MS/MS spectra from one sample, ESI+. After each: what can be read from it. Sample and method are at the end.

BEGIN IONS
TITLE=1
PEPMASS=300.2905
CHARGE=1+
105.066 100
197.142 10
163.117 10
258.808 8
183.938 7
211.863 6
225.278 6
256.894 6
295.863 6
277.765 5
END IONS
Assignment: Best ion formula, uncertain: C18H38NO2+. Much of the strong signal is not assigned to this ion. Observed at 1422 s.

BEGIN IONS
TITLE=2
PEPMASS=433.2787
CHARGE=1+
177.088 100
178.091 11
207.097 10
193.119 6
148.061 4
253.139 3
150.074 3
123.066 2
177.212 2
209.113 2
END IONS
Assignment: Best ion formula, uncertain: C18H37N6O6+. Observed at 1144 s.
Candidates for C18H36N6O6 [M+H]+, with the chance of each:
- 6% CC(C)OCN(CO)c1nc(N(CO)COC(C)C)nc(N(CO)COC(C)C)n1
- 4% CCC(CN(COC)c1nc(N(COC)COC)nc(N(COC)COC)n1)OC
- 90% none of these
Peak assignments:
- 207.097 = C7H15N2O5+

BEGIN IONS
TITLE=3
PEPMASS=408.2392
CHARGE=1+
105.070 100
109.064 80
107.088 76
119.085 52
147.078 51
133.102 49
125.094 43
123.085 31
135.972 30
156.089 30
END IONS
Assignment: Best ion formula, uncertain: C22H34NO6+. Much of the strong signal is not assigned to this ion. Observed at 1079 s.

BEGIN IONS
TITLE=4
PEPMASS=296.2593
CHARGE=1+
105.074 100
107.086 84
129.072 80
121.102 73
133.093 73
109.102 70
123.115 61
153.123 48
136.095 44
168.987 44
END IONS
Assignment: Best ion formula, uncertain: C18H34NO2+. Much of the strong signal is not assigned to this ion. Observed at 1251 s.

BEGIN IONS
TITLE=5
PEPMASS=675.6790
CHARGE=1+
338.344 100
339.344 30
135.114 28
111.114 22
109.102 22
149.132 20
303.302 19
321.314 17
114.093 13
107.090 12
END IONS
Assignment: Best ion formula, uncertain: C44H87N2O2+. This ion alone may not settle the call. Observed at 1369 s.
Peak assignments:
- 338.344 = C22H44NO+
- 321.314 = C22H41O+
- 149.132 = C11H17+
- 135.114 = C5H15N2O2+
- 109.102 = C8H13+

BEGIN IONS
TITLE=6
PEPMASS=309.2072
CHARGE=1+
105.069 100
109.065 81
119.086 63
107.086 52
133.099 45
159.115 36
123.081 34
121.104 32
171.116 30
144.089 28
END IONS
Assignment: Best ion formula, uncertain: C18H29O4+. Much of the strong signal is not assigned to this ion. Observed at 1205 s.

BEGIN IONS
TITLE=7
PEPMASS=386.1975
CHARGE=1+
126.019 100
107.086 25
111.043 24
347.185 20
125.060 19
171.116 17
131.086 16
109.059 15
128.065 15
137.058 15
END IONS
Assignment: Best ion formula, uncertain: C22H28NO5+. Observed at 1057 s.
Peak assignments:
- 347.185 = C20H27O5+ (C2HN lost)
- 171.116 = C13H15+
- 131.086 = C10H11+
- 126.019 = C5H4NO3+
- 125.060 = C7H9O2+
- 111.043 = C6H7O2+
- 107.086 = C8H11+

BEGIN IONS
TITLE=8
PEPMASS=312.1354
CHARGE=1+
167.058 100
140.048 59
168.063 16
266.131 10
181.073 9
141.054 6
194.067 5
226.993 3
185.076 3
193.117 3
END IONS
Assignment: Tentatively CC(C)C(NC(=O)c1cc2c(cn1)[nH]c1ccccc12)C(=O)O (C17H17N3O3, [M+H]+). Observed at 1085 s.
Candidates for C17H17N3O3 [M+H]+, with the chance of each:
- 60% CC(C)C(NC(=O)c1cc2c(cn1)[nH]c1ccccc12)C(=O)O
- 40% none of these
Peak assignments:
- 266.131 = C16H16N3O+ (CH2O2 lost)

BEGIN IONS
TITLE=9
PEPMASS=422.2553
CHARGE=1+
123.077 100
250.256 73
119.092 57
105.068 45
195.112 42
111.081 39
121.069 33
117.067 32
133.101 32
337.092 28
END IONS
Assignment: Best ion formula, uncertain: C23H36NO6+. Much of the strong signal is not assigned to this ion. Observed at 1111 s.

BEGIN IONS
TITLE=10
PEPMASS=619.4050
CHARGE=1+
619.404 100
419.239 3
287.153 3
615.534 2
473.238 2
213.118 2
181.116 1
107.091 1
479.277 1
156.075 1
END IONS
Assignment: The ion is C30H60NaO11+. This ion alone may not settle the call. Observed at 1305 s.

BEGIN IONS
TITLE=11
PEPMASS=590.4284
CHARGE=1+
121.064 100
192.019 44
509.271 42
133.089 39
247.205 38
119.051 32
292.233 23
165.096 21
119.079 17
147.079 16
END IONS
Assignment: Best ion formula, uncertain: C31H60NO9+. This scan alone may not settle the call. Observed at 1333 s.

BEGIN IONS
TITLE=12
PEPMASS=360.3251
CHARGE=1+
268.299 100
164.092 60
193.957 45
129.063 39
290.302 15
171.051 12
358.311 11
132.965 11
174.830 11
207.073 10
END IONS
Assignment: The ion is C22H43NNaO+. This ion alone may not settle the call. Much of the strong signal is not assigned to this ion. Observed at 1370 s.

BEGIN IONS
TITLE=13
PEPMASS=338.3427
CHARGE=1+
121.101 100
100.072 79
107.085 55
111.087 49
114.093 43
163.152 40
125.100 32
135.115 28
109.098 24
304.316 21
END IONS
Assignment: Best ion formula, uncertain: C22H44NO+. Much of the strong signal is not assigned to this ion. Observed at 1342 s.

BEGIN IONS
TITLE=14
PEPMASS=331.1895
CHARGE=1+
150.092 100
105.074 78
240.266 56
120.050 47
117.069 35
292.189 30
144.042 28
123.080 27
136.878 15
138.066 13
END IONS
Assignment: Best ion formula, uncertain: C18H28NaO4+. This ion alone may not settle the call. Much of the strong signal is not assigned to this ion. Observed at 1209 s.

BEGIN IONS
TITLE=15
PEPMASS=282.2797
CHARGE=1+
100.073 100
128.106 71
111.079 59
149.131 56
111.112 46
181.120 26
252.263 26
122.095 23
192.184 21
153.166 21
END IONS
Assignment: Best ion formula, uncertain: C18H36NO+. This scan alone may not settle the call. Much of the strong signal is not assigned to this ion. Observed at 1521 s.

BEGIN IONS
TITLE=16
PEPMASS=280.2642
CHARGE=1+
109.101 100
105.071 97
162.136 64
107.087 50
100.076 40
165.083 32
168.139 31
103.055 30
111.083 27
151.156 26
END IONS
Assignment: Best ion formula, uncertain: C18H34NO+. Observed at 1427 s.
Peak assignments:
- 168.139 = C10H18NO+
- 109.101 = C8H13+
- 107.087 = C8H11+
- 105.071 = C8H9+
- 103.055 = C8H7+
- 100.076 = C5H10NO+

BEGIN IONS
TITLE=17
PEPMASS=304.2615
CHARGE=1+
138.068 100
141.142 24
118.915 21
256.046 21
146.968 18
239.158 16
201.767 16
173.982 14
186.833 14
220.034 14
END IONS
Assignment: Best ion formula, uncertain: C18H35NNaO+. This ion alone may not settle the call. Much of the strong signal is not assigned to this ion. Observed at 1518 s.

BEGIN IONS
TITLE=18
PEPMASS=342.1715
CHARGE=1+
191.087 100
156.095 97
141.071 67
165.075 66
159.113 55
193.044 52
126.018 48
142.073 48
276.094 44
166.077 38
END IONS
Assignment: Best ion formula, uncertain: C20H24NO4+. Much of the strong signal is not assigned to this ion. Observed at 1117 s.

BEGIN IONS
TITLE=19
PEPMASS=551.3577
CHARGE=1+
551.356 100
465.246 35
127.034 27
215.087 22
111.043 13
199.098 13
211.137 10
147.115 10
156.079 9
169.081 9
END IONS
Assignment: Best ion formula, uncertain: C31H51O8+. This scan alone may not settle the call. Observed at 1345 s.

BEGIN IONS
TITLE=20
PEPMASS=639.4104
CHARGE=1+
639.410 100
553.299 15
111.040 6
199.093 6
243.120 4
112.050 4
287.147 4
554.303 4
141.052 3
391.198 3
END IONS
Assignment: Best ion formula, uncertain: C35H59O10+. This scan alone may not settle the call. Observed at 1326 s.

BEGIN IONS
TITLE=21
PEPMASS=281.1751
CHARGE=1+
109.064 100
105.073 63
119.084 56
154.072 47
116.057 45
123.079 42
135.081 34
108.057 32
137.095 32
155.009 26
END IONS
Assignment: Best ion formula, uncertain: C16H25O4+. Much of the strong signal is not assigned to this ion. Observed at 1127 s.

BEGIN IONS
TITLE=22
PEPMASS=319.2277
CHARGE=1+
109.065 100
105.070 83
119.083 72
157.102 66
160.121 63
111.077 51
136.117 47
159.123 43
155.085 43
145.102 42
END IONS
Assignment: The ion is C20H31O3+. Much of the strong signal is not assigned to this ion. Observed at 1082 s.

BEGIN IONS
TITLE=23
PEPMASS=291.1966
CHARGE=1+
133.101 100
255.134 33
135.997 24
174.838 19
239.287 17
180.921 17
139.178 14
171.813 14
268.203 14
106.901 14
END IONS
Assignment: Best ion formula, uncertain: C18H27O3+. This ion alone may not settle the call. Much of the strong signal is not assigned to this ion. Observed at 1206 s.

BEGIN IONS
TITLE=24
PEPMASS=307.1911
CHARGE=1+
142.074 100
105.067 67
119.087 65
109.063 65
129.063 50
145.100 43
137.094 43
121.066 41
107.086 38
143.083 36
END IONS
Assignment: Best ion formula, uncertain: C18H27O4+. Much of the strong signal is not assigned to this ion. Observed at 1187 s.

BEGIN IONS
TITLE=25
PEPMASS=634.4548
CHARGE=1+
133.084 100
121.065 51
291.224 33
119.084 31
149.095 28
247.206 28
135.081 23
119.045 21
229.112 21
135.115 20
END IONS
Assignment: Best ion formula, uncertain: C33H64NO10+. Much of the strong signal is not assigned to this ion. Observed at 1327 s.

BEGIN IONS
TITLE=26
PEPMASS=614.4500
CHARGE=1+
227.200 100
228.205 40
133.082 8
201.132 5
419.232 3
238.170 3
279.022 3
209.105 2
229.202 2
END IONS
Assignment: Tentatively CCCCCCCCCCCC(=O)OCCOCCOCCOCCOCCOCCOCCOCCOCCO or a related isomer (C30H60O11, [M+NH4]+). Likely class: Fatty Acyls. Observed at 1305 s.
Candidates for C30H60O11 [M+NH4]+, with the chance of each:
- 59% CCCCCCCCCCCC(=O)OCCOCCOCCOCCOCCOCCOCCOCCOCCO
- 41% none of these
Peak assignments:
- 227.200 = C14H27O2+

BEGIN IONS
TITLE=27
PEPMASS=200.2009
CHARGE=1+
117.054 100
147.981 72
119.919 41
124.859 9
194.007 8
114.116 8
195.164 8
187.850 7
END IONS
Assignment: Best ion formula, uncertain: C12H26NO+. Much of the strong signal is not assigned to this ion. Observed at 1211 s.

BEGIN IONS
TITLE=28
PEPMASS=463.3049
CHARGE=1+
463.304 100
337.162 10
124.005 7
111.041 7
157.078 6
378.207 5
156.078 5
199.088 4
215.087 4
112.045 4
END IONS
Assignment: Tentatively C=CC(=C)CCC1(C)C(C)CC(OC)C23C(=CC(OC(=O)C(C)CC)CC12)C(OC)OC3O (C27H42O6, [M+H]+). Observed at 1357 s.

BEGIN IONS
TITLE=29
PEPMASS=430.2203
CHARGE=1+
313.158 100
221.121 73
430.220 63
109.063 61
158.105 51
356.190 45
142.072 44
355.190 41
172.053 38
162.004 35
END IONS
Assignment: Best ion formula, uncertain: C22H33NNaO6+. This ion alone may not settle the call. Observed at 1079 s.
Peak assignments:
- 430.220 = C22H33NNaO6+ (precursor)
- 162.004 = C4H4NO6+
- 109.063 = C5H10NaO+

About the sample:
Source: Salinispora
MS platform: 6520 Quadrupole Time-of-Flight LC/MS
Study design: Salinispora strains were analysed by LC-MS and molecular networking combined with pattern-based genome mining to link biosynthetic gene clusters to their products.
Study: Molecular networking and pattern-based genome mining improves discovery of biosynthetic gene clusters and their products from Salinispora
Accession: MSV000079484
